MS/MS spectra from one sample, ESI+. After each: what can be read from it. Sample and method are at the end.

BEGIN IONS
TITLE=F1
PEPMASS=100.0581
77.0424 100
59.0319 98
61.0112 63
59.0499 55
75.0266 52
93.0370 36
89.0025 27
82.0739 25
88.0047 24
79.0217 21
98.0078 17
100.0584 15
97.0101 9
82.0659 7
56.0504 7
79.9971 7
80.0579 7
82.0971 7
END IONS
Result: No annotation. It comes off at 19.5 min.

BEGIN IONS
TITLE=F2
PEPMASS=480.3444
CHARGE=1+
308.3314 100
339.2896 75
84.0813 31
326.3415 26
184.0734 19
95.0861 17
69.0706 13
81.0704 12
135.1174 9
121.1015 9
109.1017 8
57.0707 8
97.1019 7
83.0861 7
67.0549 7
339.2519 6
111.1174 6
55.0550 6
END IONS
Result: Ion formula probably C24H51NO6P+. It comes off at 19.5 min.
Structure candidates for C24H50NO6P [M+H]+, most likely first: CCCCCCCCCCCCCCCCCC(=O)OCC(C)COP(=O)(O)OCCN (0.14) | 2-[2-aminoethoxy(hydroxy)phosphoryl]oxyethyl icosanoate, CCCCCCCCCCCCCCCCCCCC(=O)OCCOP(=O)(O)OCCN (0.06) | not listed (0.80)

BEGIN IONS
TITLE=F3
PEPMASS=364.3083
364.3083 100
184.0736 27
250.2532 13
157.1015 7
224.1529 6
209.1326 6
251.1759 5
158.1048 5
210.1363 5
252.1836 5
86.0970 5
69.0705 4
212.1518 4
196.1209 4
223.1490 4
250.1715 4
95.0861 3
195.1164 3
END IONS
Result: By mass alone: 157.1015 C12H13+, 95.0861 C7H11+, 86.0970 C5H12N+, 69.0705 C5H9+. It comes off at 19.5 min.

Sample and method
Organism or sample type: Caenorhabditis elegans
MS platform: Q Exactive HF
Sample: method: MS2 acquisition: top5; material: worm body (endo-metabolome); genotype: glo-1 null mutant
Study: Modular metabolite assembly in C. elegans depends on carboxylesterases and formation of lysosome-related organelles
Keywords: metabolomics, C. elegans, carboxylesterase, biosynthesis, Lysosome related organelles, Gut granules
